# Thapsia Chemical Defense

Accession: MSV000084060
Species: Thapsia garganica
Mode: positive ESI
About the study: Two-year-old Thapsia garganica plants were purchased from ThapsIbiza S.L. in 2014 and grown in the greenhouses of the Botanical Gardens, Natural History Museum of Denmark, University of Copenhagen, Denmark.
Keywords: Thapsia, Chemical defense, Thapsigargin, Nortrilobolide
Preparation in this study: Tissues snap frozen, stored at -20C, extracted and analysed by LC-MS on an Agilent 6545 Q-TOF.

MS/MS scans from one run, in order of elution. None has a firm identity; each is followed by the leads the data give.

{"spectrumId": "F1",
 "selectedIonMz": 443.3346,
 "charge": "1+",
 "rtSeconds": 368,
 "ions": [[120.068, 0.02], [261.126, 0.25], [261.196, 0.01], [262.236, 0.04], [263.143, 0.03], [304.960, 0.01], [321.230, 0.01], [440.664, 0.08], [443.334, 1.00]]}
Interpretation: Tentative composition C23H48NaO6+. A better scan would help confirm this.

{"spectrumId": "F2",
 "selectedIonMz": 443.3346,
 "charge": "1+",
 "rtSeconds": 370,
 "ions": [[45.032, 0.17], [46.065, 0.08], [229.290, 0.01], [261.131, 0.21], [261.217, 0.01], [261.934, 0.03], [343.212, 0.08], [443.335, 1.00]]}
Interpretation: Tentative composition C23H48NaO6+. A better scan would help confirm this. (p = 0.81).
Ranked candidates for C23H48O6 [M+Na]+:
2-[2-[2-[2-(2-tridecoxyethoxy)ethoxy]ethoxy]ethoxy]ethanol, CCCCCCCCCCCCCOCCOCCOCCOCCOCCO, p=20%
CCCCCCCCCC(CCC)OCCOCCOCCOCCOCCO, p=4%
CC(C)CCCCCCCCCCOCCOCCOCCOCCOCCO, p=4%
other, p=72%
Peak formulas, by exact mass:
m/z 443.335 precursor
m/z 261.131 C10H22NaO6+
m/z 45.032 C2H5O+

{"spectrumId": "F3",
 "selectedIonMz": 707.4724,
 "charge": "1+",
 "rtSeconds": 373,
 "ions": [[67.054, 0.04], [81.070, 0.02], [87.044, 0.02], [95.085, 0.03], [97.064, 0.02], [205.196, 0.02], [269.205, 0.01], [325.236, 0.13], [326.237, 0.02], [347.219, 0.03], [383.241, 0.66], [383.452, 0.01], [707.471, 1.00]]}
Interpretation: Tentative composition C38H68NaO10+. This ion alone may not settle the call. (p = 0.73).
Peak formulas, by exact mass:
m/z 707.471 precursor
m/z 67.054 C5H7+

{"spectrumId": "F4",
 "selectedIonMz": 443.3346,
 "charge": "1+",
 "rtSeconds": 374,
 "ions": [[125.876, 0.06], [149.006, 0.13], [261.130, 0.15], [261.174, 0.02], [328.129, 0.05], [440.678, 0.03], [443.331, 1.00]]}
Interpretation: Ion C23H48NaO6+, likely [M+Na]+ of C23H48O6; structure open. A better scan would help confirm this. (p = 0.72).
Ranked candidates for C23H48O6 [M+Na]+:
CCCCCCCCCCCC(C)OCCOCCOCCOCCOCCO (in silico), p=5%
2-[2-[2-[2-(2-tridecoxyethoxy)ethoxy]ethoxy]ethoxy]ethanol, CCCCCCCCCCCCCOCCOCCOCCOCCOCCO, p=5%
CCCCCCCCCC(CCC)OCCOCCOCCOCCOCCO, p=3%
other, p=87%
Peak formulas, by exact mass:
m/z 443.331 precursor
m/z 261.130 C10H22NaO6+
m/z 149.006 C2H6NaO6+

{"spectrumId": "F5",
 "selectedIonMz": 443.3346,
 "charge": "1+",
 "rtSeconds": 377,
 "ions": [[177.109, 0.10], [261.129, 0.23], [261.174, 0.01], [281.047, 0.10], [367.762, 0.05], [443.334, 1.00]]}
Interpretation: Tentative composition C23H48NaO6+. A better scan would help confirm this.

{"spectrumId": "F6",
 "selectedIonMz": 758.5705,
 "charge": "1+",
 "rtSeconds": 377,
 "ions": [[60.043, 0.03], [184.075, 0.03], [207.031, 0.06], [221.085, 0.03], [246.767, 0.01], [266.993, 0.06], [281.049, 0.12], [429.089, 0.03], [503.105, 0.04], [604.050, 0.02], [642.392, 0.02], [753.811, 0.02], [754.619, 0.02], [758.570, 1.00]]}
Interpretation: Tentative composition C42H81NO8P+.

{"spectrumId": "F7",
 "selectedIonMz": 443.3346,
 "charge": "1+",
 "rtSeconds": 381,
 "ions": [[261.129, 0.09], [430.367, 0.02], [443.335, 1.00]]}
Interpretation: Tentative composition C23H48NaO6+. A better scan would help confirm this. (p = 0.87).
Ranked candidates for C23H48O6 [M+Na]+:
2-[2-[2-[2-(2-tridecoxyethoxy)ethoxy]ethoxy]ethoxy]ethanol, CCCCCCCCCCCCCOCCOCCOCCOCCOCCO, p=12%
CC(C)CCCCCCCCCCOCCOCCOCCOCCOCCO, p=6%
CC(C)CC(C)CCCC(C)CCOCCOCCOCCOCCOCCO, p=4%
CC(C)CC(C)CC(C)CC(C)COCCOCCOCCOCCOCCO, p=3%
CCC(CCCCCCOCCOCCOCCOCCOCCO)CC(C)C, p=3%
other, p=72%
Peak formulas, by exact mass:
m/z 443.335 precursor
m/z 261.129 C10H22NaO6+

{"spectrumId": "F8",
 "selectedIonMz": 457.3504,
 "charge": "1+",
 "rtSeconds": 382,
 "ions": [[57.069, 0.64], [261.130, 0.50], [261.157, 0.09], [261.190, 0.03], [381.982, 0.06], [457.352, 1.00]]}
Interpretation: Tentative composition C24H50NaO6+. A better scan would help confirm this. (p = 0.68).
Ranked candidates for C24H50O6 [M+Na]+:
CCCCCCCCCCCCCCOCCOCCOCCOCCOCCO, p=30%
other, p=70%
Peak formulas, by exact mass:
m/z 457.352 precursor
m/z 261.130 C10H22NaO6+
m/z 57.069 C4H9+

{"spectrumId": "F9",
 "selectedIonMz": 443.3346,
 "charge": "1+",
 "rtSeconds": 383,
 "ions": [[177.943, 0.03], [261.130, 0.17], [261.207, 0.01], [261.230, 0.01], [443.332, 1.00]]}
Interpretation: Tentative composition C23H48NaO6+. A better scan would help confirm this. (p = 0.86).
Ranked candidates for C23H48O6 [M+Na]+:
2-[2-[2-[2-(2-tridecoxyethoxy)ethoxy]ethoxy]ethoxy]ethanol, CCCCCCCCCCCCCOCCOCCOCCOCCOCCO, p=12%
CC(C)CCCCCCCCCCOCCOCCOCCOCCOCCO, p=6%
CC(C)CC(C)CCCC(C)CCOCCOCCOCCOCCOCCO, p=4%
CC(C)CC(C)CC(C)CC(C)COCCOCCOCCOCCOCCO, p=3%
CCC(CCCCCCOCCOCCOCCOCCOCCO)CC(C)C, p=3%
other, p=72%
Peak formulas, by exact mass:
m/z 443.332 precursor
m/z 261.207 C14H29O4+
m/z 261.130 C10H22NaO6+

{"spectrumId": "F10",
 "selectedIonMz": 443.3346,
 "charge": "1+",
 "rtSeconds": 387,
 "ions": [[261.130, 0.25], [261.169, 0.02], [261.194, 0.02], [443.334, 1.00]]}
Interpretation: Tentative composition C23H48NaO6+. (p = 0.50).
Ranked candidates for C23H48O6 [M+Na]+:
2-[2-[2-[2-(2-tridecoxyethoxy)ethoxy]ethoxy]ethoxy]ethanol, CCCCCCCCCCCCCOCCOCCOCCOCCOCCO, p=27%
other, p=73%
Peak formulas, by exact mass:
m/z 443.334 precursor
m/z 261.169 C13H25O5+
m/z 261.130 C10H22NaO6+

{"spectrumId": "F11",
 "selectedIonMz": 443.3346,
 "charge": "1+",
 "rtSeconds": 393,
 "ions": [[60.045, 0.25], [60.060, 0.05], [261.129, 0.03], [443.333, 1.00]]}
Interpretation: Tentative composition C23H48NaO6+. A better scan would help confirm this.

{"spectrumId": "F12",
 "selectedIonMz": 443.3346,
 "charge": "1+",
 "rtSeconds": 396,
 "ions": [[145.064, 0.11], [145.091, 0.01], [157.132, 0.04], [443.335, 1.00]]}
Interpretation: Tentative composition C23H48NaO6+. A better scan would help confirm this.

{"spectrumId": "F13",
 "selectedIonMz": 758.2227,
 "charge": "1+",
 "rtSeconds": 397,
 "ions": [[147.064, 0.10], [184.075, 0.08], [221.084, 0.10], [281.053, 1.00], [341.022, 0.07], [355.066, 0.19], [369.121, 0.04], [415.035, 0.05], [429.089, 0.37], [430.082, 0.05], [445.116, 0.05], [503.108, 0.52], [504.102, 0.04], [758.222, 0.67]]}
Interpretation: Reads as siloxane background ion. (p = 0.95)

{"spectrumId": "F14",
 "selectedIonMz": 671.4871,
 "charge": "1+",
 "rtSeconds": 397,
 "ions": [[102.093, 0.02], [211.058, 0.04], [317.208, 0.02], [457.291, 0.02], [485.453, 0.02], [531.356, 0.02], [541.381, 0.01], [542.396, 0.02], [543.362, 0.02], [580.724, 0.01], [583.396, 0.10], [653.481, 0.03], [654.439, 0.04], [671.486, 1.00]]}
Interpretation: Tentative composition C39H68NaO7+. A better scan would help confirm this. (p = 0.67).
Ranked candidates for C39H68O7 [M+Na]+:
Uvaricin, CCCCCCCCCCC(OC(C)=O)C1CCC(C2CCC(C(O)CCCCCCCCCCCCC3=CC(C)OC3=O)O2)O1, p=11%
other, p=89%
Peak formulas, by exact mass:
m/z 671.486 precursor
m/z 583.396 C34H56NaO6+
m/z 543.362 C31H52NaO6+
m/z 542.396 C32H55NaO5+•
m/z 485.453 C30H61O4+
m/z 457.291 C26H42NaO5+
m/z 317.208 C18H30NaO3+
m/z 211.058 C8H12NaO5+

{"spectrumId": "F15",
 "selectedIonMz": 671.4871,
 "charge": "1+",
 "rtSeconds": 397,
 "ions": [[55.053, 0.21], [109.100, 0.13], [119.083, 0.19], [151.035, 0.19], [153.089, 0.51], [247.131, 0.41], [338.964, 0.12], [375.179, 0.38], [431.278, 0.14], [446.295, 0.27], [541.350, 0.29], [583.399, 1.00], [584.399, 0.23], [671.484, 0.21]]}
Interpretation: Tentative composition C39H68NaO7+. A better scan would help confirm this. (p = 0.59).
Ranked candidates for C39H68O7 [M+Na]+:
Uvaricin, CCCCCCCCCCC(OC(C)=O)C1CCC(C2CCC(C(O)CCCCCCCCCCCCC3=CC(C)OC3=O)O2)O1, p=10%
other, p=90%
Peak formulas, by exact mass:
m/z 671.484 precursor
m/z 583.399 C34H56NaO6+
m/z 541.350 C31H50NaO6+
m/z 375.179 C19H28NaO6+
m/z 153.089 C7H14NaO2+
m/z 109.100 C8H13+
m/z 55.053 C4H7+
